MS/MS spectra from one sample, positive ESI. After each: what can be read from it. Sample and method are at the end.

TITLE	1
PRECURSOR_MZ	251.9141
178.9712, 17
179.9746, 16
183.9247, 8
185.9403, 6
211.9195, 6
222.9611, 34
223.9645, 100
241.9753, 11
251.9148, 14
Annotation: Reads as inorganic or metal-containing ion. (p = 0.80). It comes off at 0.5 min.

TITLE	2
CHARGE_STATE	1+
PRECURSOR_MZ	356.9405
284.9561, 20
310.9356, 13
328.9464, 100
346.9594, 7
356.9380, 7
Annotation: Reads as inorganic or metal-containing ion. (p = 0.80). It comes off at 0.6 min.

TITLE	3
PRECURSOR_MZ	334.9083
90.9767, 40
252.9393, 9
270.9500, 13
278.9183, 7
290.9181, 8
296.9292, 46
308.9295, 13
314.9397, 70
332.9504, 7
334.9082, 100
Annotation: Reads as inorganic or metal-containing ion. (p = 0.80). It comes off at 0.6 min.

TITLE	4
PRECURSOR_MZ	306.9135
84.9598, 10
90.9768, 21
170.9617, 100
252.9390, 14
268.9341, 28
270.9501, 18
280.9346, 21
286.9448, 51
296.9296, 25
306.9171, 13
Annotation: Reads as inorganic or metal-containing ion. (p = 0.65). It comes off at 0.6 min.

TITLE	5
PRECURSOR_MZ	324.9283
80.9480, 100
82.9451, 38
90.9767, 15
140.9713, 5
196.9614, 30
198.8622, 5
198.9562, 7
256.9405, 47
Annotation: Reads as inorganic or metal-containing ion. (p = 0.80). It comes off at 0.6 min.

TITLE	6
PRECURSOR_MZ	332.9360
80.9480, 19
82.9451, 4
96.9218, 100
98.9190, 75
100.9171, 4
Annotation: Reads as inorganic or metal-containing ion. (p = 0.65). It comes off at 0.6 min.

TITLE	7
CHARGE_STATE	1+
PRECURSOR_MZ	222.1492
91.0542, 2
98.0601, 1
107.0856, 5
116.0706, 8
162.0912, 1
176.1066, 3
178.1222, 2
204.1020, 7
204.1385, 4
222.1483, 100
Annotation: Best ion formula, uncertain: C13H20NO2+. (p = 0.88). It comes off at 0.7 min.
Annotated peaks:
91.0542 C7H7+
98.0601 C5H8NO+
107.0856 C8H11+
116.0706 C5H10NO2+
162.0912 C10H12NO+ (C3H8O lost)
176.1066 C11H14NO+ (C2H6O lost)
178.1222 C11H16NO+ (C2H4O lost)
204.1385 C13H18NO+ (H2O lost)
222.1483 C13H20NO2+ (precursor)

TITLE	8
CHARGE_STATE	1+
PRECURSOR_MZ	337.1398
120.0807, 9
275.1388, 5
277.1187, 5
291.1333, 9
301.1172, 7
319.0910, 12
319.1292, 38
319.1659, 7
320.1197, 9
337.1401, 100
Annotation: C16H21N2O6+; most likely C16H20N2O6 as [M+H]+. No structure assigned. (p = 0.75). It comes off at 0.7 min.
Annotated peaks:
120.0807 C8H10N+
275.1388 C15H19N2O3+ (CH2O3 lost)
277.1187 C14H17N2O4+ (C2H4O2 lost)
291.1333 C15H19N2O4+ (CH2O2 lost)
319.1292 C16H19N2O5+ (H2O lost)
337.1401 C16H21N2O6+ (precursor)

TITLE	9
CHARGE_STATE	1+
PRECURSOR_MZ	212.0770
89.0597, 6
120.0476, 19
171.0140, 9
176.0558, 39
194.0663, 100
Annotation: Best ion formula, uncertain: C6H14NO7+. Another ion of the same compound would help confirm this. (p = 0.88). It comes off at 0.9 min.
Annotated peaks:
89.0597 C4H9O2+
176.0558 C6H10NO5+ (2 H2O lost)
194.0663 C6H12NO6+ (H2O lost)

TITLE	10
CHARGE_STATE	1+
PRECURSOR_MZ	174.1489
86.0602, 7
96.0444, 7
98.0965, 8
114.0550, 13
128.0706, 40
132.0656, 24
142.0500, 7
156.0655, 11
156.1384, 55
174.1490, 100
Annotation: C9H20NO2+; most likely C9H19NO2 as [M+H]+. No structure assigned. It comes off at 0.9 min.

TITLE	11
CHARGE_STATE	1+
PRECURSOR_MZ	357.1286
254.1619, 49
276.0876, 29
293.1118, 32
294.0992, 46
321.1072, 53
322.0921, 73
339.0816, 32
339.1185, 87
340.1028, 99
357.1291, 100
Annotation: Best ion formula, uncertain: C15H21N2O8+. Another ion of the same compound would help confirm this. (p = 0.70). It comes off at 1.1 min.
Annotated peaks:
276.0876 C14H14NO5+ (CH7NO3 lost)
321.1072 C15H17N2O6+ (2 H2O lost)
322.0921 C15H16NO7+ (H2O + NH3 lost)
339.1185 C15H19N2O7+ (H2O lost)
340.1028 C15H18NO8+ (NH3 lost)
357.1291 C15H21N2O8+ (precursor)

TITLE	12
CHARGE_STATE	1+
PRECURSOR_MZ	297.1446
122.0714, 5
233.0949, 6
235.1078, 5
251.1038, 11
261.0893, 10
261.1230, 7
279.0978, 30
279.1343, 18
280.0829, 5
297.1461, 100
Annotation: Best ion formula, uncertain: C14H21N2O5+. A better scan would help confirm this. It comes off at 1.2 min.

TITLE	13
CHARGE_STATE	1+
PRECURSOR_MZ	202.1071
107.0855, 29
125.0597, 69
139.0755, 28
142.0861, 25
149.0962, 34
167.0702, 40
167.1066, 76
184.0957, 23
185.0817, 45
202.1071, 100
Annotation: Ion formula C9H16NO4+; adduct and structure open. (p = 1.00). It comes off at 1.7 min.
Annotated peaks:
107.0855 C8H11+ (CH5NO4 lost)
125.0597 C7H9O2+ (C2H7NO2 lost)
139.0755 C8H11O2+ (CH5NO2 lost)
167.0702 C9H11O3+ (H2O + NH3 lost)
185.0817 C9H13O4+ (NH3 lost)
202.1071 C9H16NO4+ (precursor)

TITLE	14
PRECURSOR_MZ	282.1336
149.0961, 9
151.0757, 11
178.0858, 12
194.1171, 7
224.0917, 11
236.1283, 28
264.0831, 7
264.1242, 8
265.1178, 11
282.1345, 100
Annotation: C14H20NO5+; most likely C14H19NO5 as [M+H]+. No structure assigned. (p = 0.89). It comes off at 2.0 min.
Candidates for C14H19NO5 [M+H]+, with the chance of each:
CC(=O)C=CC=C(C)C1CNC(C(=O)O)C1CC(=O)O (in silico) (22%)
not listed (78%)
Annotated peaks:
149.0961 C10H13O+
151.0757 C9H11O2+
178.0858 C10H12NO2+
194.1171 C11H16NO2+ (C3H4O3 lost)
224.0917 C11H14NO4+ (C3H6O lost)
236.1283 C13H18NO3+ (CH2O2 lost)
282.1345 C14H20NO5+ (precursor)

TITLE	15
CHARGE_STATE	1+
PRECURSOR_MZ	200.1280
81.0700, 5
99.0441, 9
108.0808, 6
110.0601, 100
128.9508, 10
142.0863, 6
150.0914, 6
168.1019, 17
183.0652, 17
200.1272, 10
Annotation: C10H18NO3+; most likely C10H17NO3 as [M+H]+. No structure assigned. (p = 0.78). It comes off at 2.1 min.
Annotated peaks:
81.0700 C6H9+
99.0441 C5H7O2+
108.0808 C7H10N+ (C3H8O3 lost)
110.0601 C6H8NO+ (C4H10O2 lost)
142.0863 C7H12NO2+ (C3H6O lost)
150.0914 C9H12NO+ (CH6O2 lost)
168.1019 C9H14NO2+ (CH4O lost)
200.1272 C10H18NO3+ (precursor)

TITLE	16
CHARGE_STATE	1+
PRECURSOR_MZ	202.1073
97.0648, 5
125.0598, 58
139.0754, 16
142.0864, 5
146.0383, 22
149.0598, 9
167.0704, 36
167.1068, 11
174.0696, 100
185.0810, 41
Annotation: Losses from the precursor: NH3 to 185.0810, H2O + NH3 to 167.0704. Low-mass fragments fit 139.0754 C8H11O2+, 125.0598 C7H9O2+, 97.0648 C6H9O+. It comes off at 2.7 min.

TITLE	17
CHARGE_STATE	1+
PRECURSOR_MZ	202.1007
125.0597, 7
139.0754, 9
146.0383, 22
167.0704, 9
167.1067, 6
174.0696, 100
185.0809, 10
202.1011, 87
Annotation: C8H16N3OS+; most likely C8H15N3OS as [M+H]+. No structure assigned. A better scan would help confirm this. (p = 0.76). It comes off at 2.8 min.
Annotated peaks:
146.0383 C4H8N3OS+ (C4H8 lost)
174.0696 C6H12N3OS+ (C2H4 lost)
202.1011 C8H16N3OS+ (precursor)

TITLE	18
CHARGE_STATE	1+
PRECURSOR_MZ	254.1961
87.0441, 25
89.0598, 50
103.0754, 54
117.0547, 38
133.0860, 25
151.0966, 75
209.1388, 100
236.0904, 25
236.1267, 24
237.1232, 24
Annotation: C11H28NO5+; most likely C11H24O5 as [M+NH4]+. No structure assigned. (p = 0.83). It comes off at 2.8 min.
Annotated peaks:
87.0441 C4H7O2+
89.0598 C4H9O2+
103.0754 C5H11O2+
117.0547 C5H9O3+
133.0860 C6H13O3+
151.0966 C6H15O4+
209.1388 C9H21O5+ (C2H7N lost)

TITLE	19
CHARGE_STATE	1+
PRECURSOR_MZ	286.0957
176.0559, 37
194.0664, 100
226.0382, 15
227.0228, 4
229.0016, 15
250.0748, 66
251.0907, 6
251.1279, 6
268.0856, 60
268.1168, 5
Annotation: Losses from the precursor: H2O to 268.0856, 2 H2O to 250.0748. Formula candidates: C9H20NO7S+ 0.68. Top candidate: [M+H]+ of C9H19NO7S. If C9H20NO7S+: assigned ions: 268.0856 C9H18NO6S+, 250.0748 C9H16NO5S+, 227.0228 C6H11O7S+, 226.0382 C6H12NO6S+, 194.0664 C6H12NO6+, 176.0559 C6H10NO5+. It comes off at 3.2 min.

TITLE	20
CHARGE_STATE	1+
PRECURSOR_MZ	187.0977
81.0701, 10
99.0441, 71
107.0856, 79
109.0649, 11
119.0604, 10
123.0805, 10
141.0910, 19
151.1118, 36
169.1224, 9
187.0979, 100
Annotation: Low-mass fragments fit 141.0910 C8H13O2+, 123.0805 C8H11O+, 119.0604 C7H7N2+, 109.0649 C7H9O+, 107.0856 C8H11+, 99.0441 C5H7O2+, 81.0701 C6H9+. It comes off at 3.5 min.

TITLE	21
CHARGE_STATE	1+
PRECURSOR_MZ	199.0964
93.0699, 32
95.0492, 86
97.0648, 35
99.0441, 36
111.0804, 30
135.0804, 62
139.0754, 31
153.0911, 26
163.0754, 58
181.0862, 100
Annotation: C10H15O4+; most likely C10H14O4 as [M+H]+. No structure assigned. (p = 0.86). It comes off at 3.6 min.
Annotated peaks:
93.0699 C7H9+
95.0492 C6H7O+
97.0648 C6H9O+
99.0441 C5H7O2+
111.0804 C7H11O+ (C3H4O3 lost)
135.0804 C9H11O+ (CH2O2 + H2O lost)
139.0754 C8H11O2+ (C2H4O2 lost)
153.0911 C9H13O2+ (CH2O2 lost)
163.0754 C10H11O2+ (2 H2O lost)
181.0862 C10H13O3+ (H2O lost)

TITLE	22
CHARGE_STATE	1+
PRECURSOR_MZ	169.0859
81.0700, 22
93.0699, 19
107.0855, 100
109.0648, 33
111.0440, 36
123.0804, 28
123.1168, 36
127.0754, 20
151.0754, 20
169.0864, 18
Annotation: C9H13O3+; most likely C9H12O3 as [M+H]+. No structure assigned. (p = 0.76). It comes off at 3.7 min.
Annotated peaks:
81.0700 C6H9+ (C3H4O3 lost)
93.0699 C7H9+ (C2H4O3 lost)
107.0855 C8H11+ (CH2O3 lost)
109.0648 C7H9O+ (C2H4O2 lost)
111.0440 C6H7O2+ (C3H6O lost)
123.0804 C8H11O+ (CH2O2 lost)
127.0754 C7H11O2+ (C2H2O lost)
151.0754 C9H11O2+ (H2O lost)
169.0864 C9H13O3+ (precursor)

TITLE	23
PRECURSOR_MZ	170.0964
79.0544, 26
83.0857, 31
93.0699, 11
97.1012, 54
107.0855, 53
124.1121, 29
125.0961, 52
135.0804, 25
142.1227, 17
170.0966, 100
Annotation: Unassigned. It comes off at 4.1 min.

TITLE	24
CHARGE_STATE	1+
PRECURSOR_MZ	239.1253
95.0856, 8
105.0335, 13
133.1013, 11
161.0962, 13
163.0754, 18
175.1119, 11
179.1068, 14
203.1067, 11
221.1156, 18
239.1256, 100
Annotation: C11H20NaO4+; most likely C11H20O4 as [M+Na]+. No structure assigned. (p = 0.85). It comes off at 4.3 min.
Annotated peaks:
95.0856 C7H11+
105.0335 C7H5O+
133.1013 C10H13+
161.0962 C11H13O+ (H7NaO3 lost)
179.1068 C11H15O2+ (H5NaO2 lost)
221.1156 C11H18NaO3+ (H2O lost)
239.1256 C11H20NaO4+ (precursor)

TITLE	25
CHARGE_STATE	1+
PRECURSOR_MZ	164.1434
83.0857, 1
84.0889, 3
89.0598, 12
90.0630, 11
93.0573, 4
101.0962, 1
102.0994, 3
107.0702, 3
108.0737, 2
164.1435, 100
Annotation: Best ion formula, uncertain: C11H18N+. It comes off at 4.9 min.

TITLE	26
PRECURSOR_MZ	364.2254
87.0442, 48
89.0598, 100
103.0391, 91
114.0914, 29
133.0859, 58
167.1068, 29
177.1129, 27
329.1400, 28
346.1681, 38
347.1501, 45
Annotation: Low-mass fragments fit 167.1068 C10H15O2+, 133.0859 C6H13O3+, 114.0914 C6H12NO+, 103.0391 C4H7O3+, 89.0598 C4H9O2+, 87.0442 C4H7O2+. It comes off at 5.0 min.

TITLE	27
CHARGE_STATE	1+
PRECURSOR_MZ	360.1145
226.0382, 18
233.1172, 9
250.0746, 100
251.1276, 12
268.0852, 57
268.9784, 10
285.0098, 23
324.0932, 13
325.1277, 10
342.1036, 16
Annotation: Probably not a sample metabolite as such: calcium adduct ion, CaC14H26NO5S+. (p = 0.61). It comes off at 5.1 min.

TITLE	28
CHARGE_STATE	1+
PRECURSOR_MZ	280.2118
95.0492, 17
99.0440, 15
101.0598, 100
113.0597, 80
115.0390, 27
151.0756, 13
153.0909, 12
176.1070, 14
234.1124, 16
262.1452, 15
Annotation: C13H30NO5+; most likely C13H26O5 as [M+NH4]+. No structure assigned. A better scan would help confirm this. (p = 0.70). It comes off at 5.2 min.
Annotated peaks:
95.0492 C6H7O+
99.0440 C5H7O2+
101.0598 C5H9O2+
113.0597 C6H9O2+
115.0390 C5H7O3+
151.0756 C9H11O2+
153.0909 C9H13O2+

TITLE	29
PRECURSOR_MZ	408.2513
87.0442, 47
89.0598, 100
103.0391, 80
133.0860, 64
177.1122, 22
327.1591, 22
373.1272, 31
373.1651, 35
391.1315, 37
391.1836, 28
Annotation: Low-mass fragments fit 133.0860 C6H13O3+, 103.0391 C4H7O3+, 89.0598 C4H9O2+, 87.0442 C4H7O2+. It comes off at 5.3 min.

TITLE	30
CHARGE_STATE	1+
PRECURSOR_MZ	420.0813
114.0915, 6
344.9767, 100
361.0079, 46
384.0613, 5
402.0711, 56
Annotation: Losses from the precursor: H2O to 402.0711, C3H9N to 361.0079. Low-mass fragments fit 114.0915 C6H12NO+. Formula candidates: C18H20ClNNaO7+ 0.14. It comes off at 5.5 min.

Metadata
Source given for the study: environmental samples
Mass spectrometer: Q Exactive
Preparation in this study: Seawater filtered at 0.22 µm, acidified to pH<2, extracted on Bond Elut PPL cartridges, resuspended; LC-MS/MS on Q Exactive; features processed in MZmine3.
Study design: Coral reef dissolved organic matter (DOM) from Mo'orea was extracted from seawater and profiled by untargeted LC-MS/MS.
Method: Q Exactive LC-MS/MS, PPL extract
Material: seawater DOM (PPL extract)
Setting: coral reef, Mo'orea
Dataset: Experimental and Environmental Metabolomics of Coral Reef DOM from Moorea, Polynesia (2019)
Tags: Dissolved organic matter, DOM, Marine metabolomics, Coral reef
